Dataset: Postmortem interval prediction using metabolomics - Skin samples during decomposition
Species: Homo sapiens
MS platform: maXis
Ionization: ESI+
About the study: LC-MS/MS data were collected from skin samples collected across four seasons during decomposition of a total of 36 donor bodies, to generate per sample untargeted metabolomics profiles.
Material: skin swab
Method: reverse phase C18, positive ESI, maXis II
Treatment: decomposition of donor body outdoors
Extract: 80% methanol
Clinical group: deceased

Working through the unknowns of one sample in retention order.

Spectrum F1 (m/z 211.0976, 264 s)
peakList = {89.0623: 33, 95.0466: 45, 95.0836: 42, 99.0396: 21, 104.9694: 59, 105.0329: (453, "C7H5O+ benzoyl"), 106.0347: 41, 111.0855: 65, 137.0612: (46, "C8H9O2+ (*COC(=O)c1ccccc1)"), 138.9988: 44, 149.0050: 37, 149.0604: (999, "C9H9O2+ (*CCOC(=O)c1ccccc1)"), 149.1257: 49, 149.1645: 29, 150.0346: 64, 150.0672: 123, 151.0655: 42, 160.9879: 23, 163.0120: 89, 167.0650: 38, 193.1016: 53, 193.1259: 82, 201.1034: 49, 211.0960: (222, "C11H15O4+ precursor")}
Call: [M+H]+ of C11H14O4, probably 2-(2-Hydroxyethoxy)ethyl benzoate, O=C(OCCOCCO)c1ccccc1. A better scan would help confirm this. (p = 0.76).
Structure candidates for C11H14O4 [M+H]+, most likely first: 2-(2-Hydroxyethoxy)ethyl benzoate, O=C(OCCOCCO)c1ccccc1: 0.76 | none of these: 0.24

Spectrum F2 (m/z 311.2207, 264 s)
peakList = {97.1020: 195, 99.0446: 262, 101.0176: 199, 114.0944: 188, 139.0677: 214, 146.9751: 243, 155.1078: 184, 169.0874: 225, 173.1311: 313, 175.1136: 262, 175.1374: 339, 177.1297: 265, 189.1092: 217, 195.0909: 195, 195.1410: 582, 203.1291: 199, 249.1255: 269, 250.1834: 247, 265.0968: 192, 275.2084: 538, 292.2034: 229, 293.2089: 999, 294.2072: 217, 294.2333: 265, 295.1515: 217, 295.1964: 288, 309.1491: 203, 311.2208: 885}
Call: Tentative composition C18H31O4+. A better scan would help confirm this. Some main peaks are unassigned, so the spectrum may be mixed.

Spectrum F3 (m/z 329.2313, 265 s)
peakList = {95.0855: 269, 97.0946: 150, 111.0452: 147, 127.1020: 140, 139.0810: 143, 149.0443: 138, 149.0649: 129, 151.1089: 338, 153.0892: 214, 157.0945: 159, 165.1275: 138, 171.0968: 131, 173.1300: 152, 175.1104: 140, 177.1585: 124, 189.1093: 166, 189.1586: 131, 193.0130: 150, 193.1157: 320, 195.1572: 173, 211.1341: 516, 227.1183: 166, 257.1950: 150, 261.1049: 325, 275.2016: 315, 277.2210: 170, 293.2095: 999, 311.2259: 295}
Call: Tentative composition C18H33O5+. Some main peaks are unassigned, so the spectrum may be mixed.

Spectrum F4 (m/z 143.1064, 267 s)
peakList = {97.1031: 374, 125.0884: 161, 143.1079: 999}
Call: Composition C8H15O2+; not identified further. A better scan would help confirm this.

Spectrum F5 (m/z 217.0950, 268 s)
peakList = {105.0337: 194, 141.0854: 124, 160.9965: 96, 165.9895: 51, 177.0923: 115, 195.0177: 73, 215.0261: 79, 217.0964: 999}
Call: Tentative composition C8H19NaO3P+. This ion alone may not settle the call.

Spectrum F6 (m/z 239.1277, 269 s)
peakList = {95.0856: 21, 105.0307: 172, 117.0900: (71, "C6H13O2+"), 123.0108: 31, 125.0960: 35, 135.0748: 24, 161.0945: 28, 163.0256: 22, 163.0763: (999, "C10H11O2+"), 164.0748: 123, 176.0785: 20, 198.1274: 23, 239.1261: (77, "C13H19O4+ precursor")}
Call: Likely formula C13H18O4 ([M+H]+, ion C13H19O4+). Likely class: Benzene and substituted derivatives. A better scan would help confirm this. (p = 0.93).
Structure candidates for C13H18O4 [M+H]+, most likely first: 1-(2-hydroxypropoxy)propan-2-yl benzoate, CC(O)COCC(C)OC(=O)c1ccccc1: 0.17 | 1-(1-hydroxypropan-2-yloxy)propan-2-yl benzoate, CC(CO)OCC(C)OC(=O)c1ccccc1: 0.08 | 2-(2-hydroxypropoxy)propyl benzoate, CC(O)COC(C)COC(=O)c1ccccc1: 0.08 | 3-(3-hydroxypropoxy)propyl benzoate, O=C(OCCCOCCCO)c1ccccc1: 0.05 | 2-(1-hydroxypropan-2-yloxy)propyl benzoate, CC(CO)OC(C)COC(=O)c1ccccc1: 0.04 | none of these: 0.58

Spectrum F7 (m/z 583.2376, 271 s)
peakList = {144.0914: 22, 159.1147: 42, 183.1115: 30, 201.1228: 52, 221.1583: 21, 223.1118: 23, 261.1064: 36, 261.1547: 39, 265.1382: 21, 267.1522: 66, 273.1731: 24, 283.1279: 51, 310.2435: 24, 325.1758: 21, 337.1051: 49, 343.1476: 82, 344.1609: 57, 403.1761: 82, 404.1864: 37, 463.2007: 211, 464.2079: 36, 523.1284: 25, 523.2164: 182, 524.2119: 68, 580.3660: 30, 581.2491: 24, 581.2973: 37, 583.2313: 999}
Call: Losses from the precursor: C2H4O2 to 523.2164, C6H12O6 to 403.1761. Formula: undetermined. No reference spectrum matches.

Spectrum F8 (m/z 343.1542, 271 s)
peakList = {91.0550: (46, "C7H7+"), 97.0125: (42, "CH5O5+"), 97.1036: 37, 105.0013: 47, 105.0347: (251, "C7H5O+"), 121.0977: 46, 133.0661: (43, "C9H9O+"), 149.0508: 51, 149.0621: 49, 149.1037: 41, 163.0761: (999, "C10H11O2+"), 164.0816: 111, 171.0276: 37, 189.1178: 54, 193.0898: 51, 193.1185: 42, 225.1183: 45, 227.0616: 50, 227.1337: 51, 231.1330: 48, 279.1931: 43, 285.0515: 39, 303.0226: 45, 305.1853: 47, 307.1866: 39, 323.1908: 41, 327.2195: 39, 341.2165: 38}
Call: Tentatively Di(propylene glycol) dibenzoate, CC(COCC(C)OC(=O)c1ccccc1)OC(=O)c1ccccc1 (C20H22O5, [M+H]+). (p = 0.54).
Structure candidates for C20H22O5 [M+H]+, most likely first: Di(propylene glycol) dibenzoate, CC(COCC(C)OC(=O)c1ccccc1)OC(=O)c1ccccc1: 0.54 | 2-(2-benzoyloxypropoxy)propyl benzoate, CC(COC(=O)c1ccccc1)OCC(C)OC(=O)c1ccccc1: 0.09 | 3-(3-benzoyloxypropoxy)propyl benzoate, O=C(OCCCOCCCOC(=O)c1ccccc1)c1ccccc1: 0.05 | none of these: 0.32

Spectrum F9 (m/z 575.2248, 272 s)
peakList = {99.0427: 21, 233.0832: (71, "C13H13O4+"), 259.0618: 21, 261.0385: 39, 261.1107: 425, 262.1113: 98, 263.1188: 28, 335.1792: 22, 337.0088: 26, 337.1047: 999, 338.0975: 134, 339.0778: 24, 365.0670: 35, 365.1364: 539, 366.1334: 77, 367.1284: 28, 367.2390: 21, 387.2235: 27, 447.3261: 24}
Call: Likely formula C31H36O9 ([M+Na]+, ion C31H36NaO9+). A better scan would help confirm this. (p = 0.73)

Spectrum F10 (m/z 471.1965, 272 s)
peakList = {133.0680: 44, 137.0951: 32, 155.0761: 36, 200.1550: 44, 233.0328: 76, 233.0792: 399, 239.1488: 37, 241.1468: 33, 245.0414: 34, 259.0915: (72, "C13H16NaO4+"), 260.9891: 38, 261.0483: 66, 261.1088: (999, "C13H18NaO4+"), 262.0770: 89, 262.1115: 253, 275.1308: 34, 327.1671: 43, 337.0930: 36, 372.2531: 34, 381.1213: 40, 401.1897: 38, 403.2577: 38, 409.2281: 34, 451.2180: 36, 469.1047: 86, 469.1432: 104, 469.1880: 102, 469.2304: 158}
Call: Likely formula C24H32O8 ([M+Na]+, ion C24H32NaO8+). A better scan would help confirm this. (p = 0.77)

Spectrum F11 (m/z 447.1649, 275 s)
peakList = {89.0533: 94, 105.0137: 85, 105.0310: 113, 145.0304: 87, 148.9865: 113, 149.0217: (976, "C8H5O3+"), 149.0595: (942, "C9H9O2+"), 150.0356: 148, 150.0609: 156, 171.1048: 105, 189.1229: 141, 193.0879: (999, "C11H13O3+"), 229.0669: (294, "C17H9O+"), 233.0778: 162, 237.0726: 135, 238.0736: 90, 241.1457: (213, "C13H21O4+"), 245.1386: (105, "C12H21O5+"), 259.1609: 106, 262.1027: 95, 281.0932: (126, "C21H13O+"), 290.1893: 93, 341.0968: 393, 342.0948: 107, 429.2295: 178, 429.2479: 177, 430.2503: 91, 445.2223: 209}
Call: Likely formula C23H26O9 ([M+H]+, ion C23H27O9+). Likely class: Benzene and substituted derivatives. A better scan would help confirm this. (p = 0.88).
Structure candidates for C23H26O9 [M+H]+, most likely first: O=C(OCCOCCOC(=O)c1ccccc1C(=O)OCCOCCO)c1ccccc1 (in silico): 0.20 | none of these: 0.80

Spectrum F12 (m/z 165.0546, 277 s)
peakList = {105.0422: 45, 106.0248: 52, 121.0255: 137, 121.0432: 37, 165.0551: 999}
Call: Composition C9H9O3+; not identified further. A better scan would help confirm this.

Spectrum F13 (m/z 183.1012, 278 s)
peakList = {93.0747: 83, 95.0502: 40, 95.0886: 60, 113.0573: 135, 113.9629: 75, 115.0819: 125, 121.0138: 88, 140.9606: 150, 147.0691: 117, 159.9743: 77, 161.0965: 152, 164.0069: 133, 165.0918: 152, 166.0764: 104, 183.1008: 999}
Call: Tentative composition C10H15O3+. A better scan would help confirm this.

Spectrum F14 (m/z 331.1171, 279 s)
peakList = {95.0378: 47, 105.0322: (80, "C7H5O+"), 114.0623: 41, 121.0271: (125, "C7H5O2+"), 121.1022: (48, "C9H13+"), 125.0863: 62, 141.0939: 59, 145.1065: 54, 149.0605: (999, "C9H9O2+"), 150.0613: 76, 151.1366: 45, 165.0074: 46, 165.0507: 452, 167.0458: 54, 167.0627: 58, 181.1013: (44, "C14H13+"), 185.1205: 53, 199.0320: 58, 199.0585: (43, "C9H11O5+"), 209.1516: 48, 218.0954: 58, 269.0865: 58, 275.1460: 43, 279.2360: 54, 293.2200: 65, 315.1140: 43, 329.1851: 46, 329.2303: 50}
Call: Likely formula C18H18O6 ([M+H]+, ion C18H19O6+). A better scan would help confirm this. (p = 0.75)

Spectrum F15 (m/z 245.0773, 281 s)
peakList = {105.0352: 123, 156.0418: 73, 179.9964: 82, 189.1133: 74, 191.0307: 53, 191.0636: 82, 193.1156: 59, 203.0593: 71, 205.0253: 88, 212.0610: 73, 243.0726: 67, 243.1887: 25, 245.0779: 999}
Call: Composition C12H14NaO4+; not identified further. This ion alone may not settle the call.

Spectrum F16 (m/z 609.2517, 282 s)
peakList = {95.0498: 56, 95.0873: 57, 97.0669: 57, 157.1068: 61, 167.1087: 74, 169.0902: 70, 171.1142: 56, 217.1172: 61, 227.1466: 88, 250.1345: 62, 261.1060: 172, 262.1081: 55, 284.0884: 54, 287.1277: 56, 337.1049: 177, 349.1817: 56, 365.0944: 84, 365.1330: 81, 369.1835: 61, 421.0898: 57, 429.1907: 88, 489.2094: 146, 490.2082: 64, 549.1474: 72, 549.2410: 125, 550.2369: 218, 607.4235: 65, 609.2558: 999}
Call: Losses from the precursor: C6H12O6 to 429.1907. By mass alone: 95.0873 C7H11+. Formula: undetermined. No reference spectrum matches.

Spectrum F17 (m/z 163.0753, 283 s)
peakList = {101.0944: 23, 105.0180: 101, 105.0348: (314, "C7H5O+"), 107.0703: 32, 121.0350: 29, 131.0339: 46, 163.0739: (999, "C10H11O2+ precursor")}
Call: Composition C10H11O2+; not identified further. A better scan would help confirm this. (p = 0.96).
Structure candidates, most likely first: Allyl benzoate, C=CCOC(=O)c1ccccc1 as [M+H]+: 0.28 | 3-hydroxypropyl benzoate, O=C(OCCCO)c1ccccc1 as [M+H-H2O]+: 0.12 | Benzoylacetone, CC(=O)CC(=O)c1ccccc1 as [M+H]+: 0.10 | none of these: 0.50

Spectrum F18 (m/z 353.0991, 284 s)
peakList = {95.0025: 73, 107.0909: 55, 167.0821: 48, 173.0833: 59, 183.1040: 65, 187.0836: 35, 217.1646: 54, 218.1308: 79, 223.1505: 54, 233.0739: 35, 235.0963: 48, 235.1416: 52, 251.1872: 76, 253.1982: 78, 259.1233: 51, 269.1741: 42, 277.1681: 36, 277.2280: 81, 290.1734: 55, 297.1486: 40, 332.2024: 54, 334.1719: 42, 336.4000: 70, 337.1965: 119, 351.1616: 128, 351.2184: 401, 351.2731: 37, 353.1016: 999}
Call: Composition C18H18NaO6+; not identified further. This ion alone may not settle the call.

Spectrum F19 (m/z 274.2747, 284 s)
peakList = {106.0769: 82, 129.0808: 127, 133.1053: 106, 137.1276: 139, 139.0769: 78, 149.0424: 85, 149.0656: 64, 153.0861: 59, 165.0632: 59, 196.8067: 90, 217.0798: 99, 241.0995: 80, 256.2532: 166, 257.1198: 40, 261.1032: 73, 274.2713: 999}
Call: Tentative composition C16H36NO2+. A better scan would help confirm this.
